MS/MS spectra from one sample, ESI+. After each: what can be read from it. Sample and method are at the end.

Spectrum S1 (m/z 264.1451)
84.081 (141, C5H10N+), 86.096 (197, C5H12N+), 96.045 (120, C5H6NO+), 128.108 (145), 130.087 (90, C6H12NO2+), 131.058 (169), 132.100 (89), 136.075 (111, C8H10NO+), 182.118 (225, C10H16NO2+), 200.128 (999, C10H18NO3+), 201.133 (186), 228.123 (244, C11H18NO4+), 234.954 (118), 246.133 (194, C11H20NO5+)
Assignment: Likely formula C11H21NO6 ([M+H]+, ion C11H22NO6+). Confidence 0.79. Eluted at 0.7 min.
Chance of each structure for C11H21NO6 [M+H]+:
  CCC(C)C(NCC(=O)C(O)C(O)CO)C(=O)O 0.27
  CC(C)CC(NCC(=O)C(O)C(O)CO)C(=O)O 0.19
  something else 0.54

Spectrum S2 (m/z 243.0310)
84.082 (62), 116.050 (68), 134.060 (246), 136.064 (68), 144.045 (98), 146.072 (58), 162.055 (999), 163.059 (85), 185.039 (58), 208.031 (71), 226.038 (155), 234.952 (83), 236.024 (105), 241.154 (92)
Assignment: Low-mass fragments fit 116.050 C8H6N+. No formula scored well. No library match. Eluted at 1.0 min.

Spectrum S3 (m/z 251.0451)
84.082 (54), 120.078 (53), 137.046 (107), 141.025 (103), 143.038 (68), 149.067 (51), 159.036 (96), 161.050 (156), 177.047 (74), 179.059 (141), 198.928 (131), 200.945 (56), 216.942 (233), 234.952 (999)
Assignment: Reads as inorganic or metal-containing ion. Confidence 0.80. Eluted at 2.2 min.

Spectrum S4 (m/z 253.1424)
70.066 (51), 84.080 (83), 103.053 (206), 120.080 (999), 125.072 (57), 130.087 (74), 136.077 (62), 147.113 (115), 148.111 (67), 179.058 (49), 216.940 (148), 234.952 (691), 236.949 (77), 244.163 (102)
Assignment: Low-mass fragments fit 147.113 C6H15N2O2+, 130.087 C6H12NO2+, 120.080 C8H10N+, 84.080 C5H10N+, 70.066 C4H8N+. No formula scored well. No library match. Eluted at 2.4 min.

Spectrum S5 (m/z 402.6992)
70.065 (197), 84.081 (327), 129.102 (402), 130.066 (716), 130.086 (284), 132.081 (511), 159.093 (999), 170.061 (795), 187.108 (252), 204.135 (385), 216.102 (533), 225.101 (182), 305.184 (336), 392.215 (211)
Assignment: Low-mass fragments fit 132.081 C9H10N+, 130.066 C9H8N+, 84.081 C5H10N+, 70.065 C4H8N+. No formula scored well. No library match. Eluted at 2.9 min.

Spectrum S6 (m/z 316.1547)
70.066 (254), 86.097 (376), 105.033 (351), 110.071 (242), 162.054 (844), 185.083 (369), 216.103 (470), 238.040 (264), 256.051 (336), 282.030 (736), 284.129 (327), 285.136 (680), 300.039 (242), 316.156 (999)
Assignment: Ion formula probably C18H22NO4+. Eluted at 2.9 min.

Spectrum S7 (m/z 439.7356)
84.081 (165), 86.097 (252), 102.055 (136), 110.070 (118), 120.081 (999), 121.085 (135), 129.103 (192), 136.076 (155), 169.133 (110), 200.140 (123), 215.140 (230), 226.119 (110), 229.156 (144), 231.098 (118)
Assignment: Low-mass fragments fit 136.076 C8H10NO+, 129.103 C6H13N2O+, 120.081 C8H10N+, 102.055 C4H8NO2+, 86.097 C5H12N+, 84.081 C5H10N+. No formula scored well. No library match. Eluted at 3.3 min.

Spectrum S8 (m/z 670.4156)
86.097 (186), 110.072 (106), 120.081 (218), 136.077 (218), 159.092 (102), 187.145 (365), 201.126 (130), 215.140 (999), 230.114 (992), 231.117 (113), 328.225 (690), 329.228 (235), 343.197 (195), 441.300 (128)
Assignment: Low-mass fragments fit 159.092 C10H11N2+, 120.081 C8H10N+, 86.097 C5H12N+. No formula scored well. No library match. Eluted at 3.9 min.

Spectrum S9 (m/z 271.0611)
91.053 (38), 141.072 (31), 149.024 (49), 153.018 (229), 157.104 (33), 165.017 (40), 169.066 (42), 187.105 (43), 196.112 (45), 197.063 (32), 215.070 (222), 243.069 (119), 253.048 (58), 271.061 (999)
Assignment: Ion formula C15H11O5+; adduct and structure open. This scan alone may not settle the call. Eluted at 4.7 min.

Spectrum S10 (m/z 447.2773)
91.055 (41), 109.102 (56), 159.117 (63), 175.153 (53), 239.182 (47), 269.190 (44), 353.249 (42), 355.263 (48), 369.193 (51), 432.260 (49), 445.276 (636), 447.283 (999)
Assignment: Low-mass fragments fit 159.117 C12H15+, 109.102 C8H13+, 91.055 C7H7+. No formula scored well. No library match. Eluted at 5.0 min.

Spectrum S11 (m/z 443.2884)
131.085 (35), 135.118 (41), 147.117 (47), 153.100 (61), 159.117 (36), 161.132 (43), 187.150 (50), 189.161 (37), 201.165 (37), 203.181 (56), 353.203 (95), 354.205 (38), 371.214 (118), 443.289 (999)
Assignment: Low-mass fragments fit 161.132 C12H17+, 159.117 C12H15+, 147.117 C11H15+, 135.118 C10H15+. No formula scored well. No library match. Eluted at 5.9 min.

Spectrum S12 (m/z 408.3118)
145.101 (430, C11H13+), 147.117 (497, C11H15+), 199.150 (243, C15H19+), 309.259 (828, C23H33+), 310.261 (181), 325.253 (999, C23H33O+), 326.255 (281), 337.253 (241, C24H33O+), 353.248 (400), 355.264 (706, C24H35O2+), 356.268 (189), 371.259 (576), 372.264 (180), 373.273 (241, C24H37O3+)
Assignment: Likely 12-Ketolithocholic acid, CC(CCC(=O)O)C1CCC2C3CCC4CC(O)CCC4(C)C3CC(=O)C12C or a close isomer (C24H38O4, [M+NH4]+). Confidence 0.86. Eluted at 6.0 min.
Chance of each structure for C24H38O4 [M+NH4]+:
  12-Ketolithocholic acid, CC(CCC(=O)O)C1CCC2C3CCC4CC(O)CCC4(C)C3CC(=O)C12C 0.40
  7alpha-hydroxy-3-oxo-5beta-cholan-24-oate, CC(CCC(=O)O)C1CCC2C3C(O)CC4CC(=O)CCC4(C)C3CCC12C 0.08
  7beta-Hydroxy-12-oxo-5beta-cholan-24-oic Acid, CC(CCC(=O)O)C1CCC2C3C(O)CC4CCCCC4(C)C3CC(=O)C12C 0.05
  CC(CCC(=O)O)C1CCC2C3CC(=O)C4CC(O)CCC4(C)C3CCC12C 0.03
  something else 0.44

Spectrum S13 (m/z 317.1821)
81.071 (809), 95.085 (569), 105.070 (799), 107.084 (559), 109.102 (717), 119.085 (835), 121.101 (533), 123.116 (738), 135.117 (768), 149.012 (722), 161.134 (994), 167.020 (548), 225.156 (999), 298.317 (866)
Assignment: Ion formula probably C13H25N4O5+. The call may need more than this one scan. Eluted at 6.9 min.

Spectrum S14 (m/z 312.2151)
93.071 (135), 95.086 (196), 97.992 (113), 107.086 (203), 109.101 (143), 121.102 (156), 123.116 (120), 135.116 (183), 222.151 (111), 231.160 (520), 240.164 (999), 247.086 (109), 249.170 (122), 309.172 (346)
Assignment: Low-mass fragments fit 123.116 C9H15+, 109.101 C8H13+, 107.086 C8H11+, 95.086 C7H11+, 93.071 C7H9+. No formula scored well. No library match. Eluted at 7.6 min.

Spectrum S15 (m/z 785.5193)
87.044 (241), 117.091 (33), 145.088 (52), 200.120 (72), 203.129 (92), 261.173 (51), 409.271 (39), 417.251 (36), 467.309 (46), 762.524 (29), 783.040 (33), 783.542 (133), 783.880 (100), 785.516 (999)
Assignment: Low-mass fragments fit 117.091 C6H13O2+, 87.044 C4H7O2+. No formula scored well. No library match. Eluted at 10.1 min.

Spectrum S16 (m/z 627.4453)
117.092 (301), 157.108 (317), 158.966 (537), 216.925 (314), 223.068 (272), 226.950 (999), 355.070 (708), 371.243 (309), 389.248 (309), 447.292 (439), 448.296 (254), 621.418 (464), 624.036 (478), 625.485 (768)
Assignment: Low-mass fragments fit 157.108 C6H13N4O+, 117.092 C6H13O2+. No formula scored well. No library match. Eluted at 10.9 min.

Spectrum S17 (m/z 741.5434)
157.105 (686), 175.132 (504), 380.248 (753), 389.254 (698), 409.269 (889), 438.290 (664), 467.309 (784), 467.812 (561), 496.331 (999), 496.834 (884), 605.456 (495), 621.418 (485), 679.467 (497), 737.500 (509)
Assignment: No formula scored well. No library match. Eluted at 11.0 min.

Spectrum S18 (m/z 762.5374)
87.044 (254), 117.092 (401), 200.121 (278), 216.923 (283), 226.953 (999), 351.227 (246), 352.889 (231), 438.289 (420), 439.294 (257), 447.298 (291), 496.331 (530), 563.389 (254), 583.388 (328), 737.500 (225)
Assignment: Low-mass fragments fit 117.092 C6H13O2+, 87.044 C4H7O2+. No formula scored well. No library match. Eluted at 11.3 min.

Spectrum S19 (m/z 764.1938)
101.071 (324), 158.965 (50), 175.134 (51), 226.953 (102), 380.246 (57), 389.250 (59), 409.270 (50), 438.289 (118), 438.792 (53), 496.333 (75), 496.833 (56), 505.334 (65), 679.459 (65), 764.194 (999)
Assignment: Low-mass fragments fit 101.071 C4H9N2O+. No formula scored well. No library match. Eluted at 11.6 min.

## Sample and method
Species: Mus musculus
Instrument: maXis
Study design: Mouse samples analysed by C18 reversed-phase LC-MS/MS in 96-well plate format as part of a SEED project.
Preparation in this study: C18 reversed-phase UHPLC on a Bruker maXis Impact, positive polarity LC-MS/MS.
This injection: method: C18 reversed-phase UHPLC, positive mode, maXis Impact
Title: SEED - select analysis files
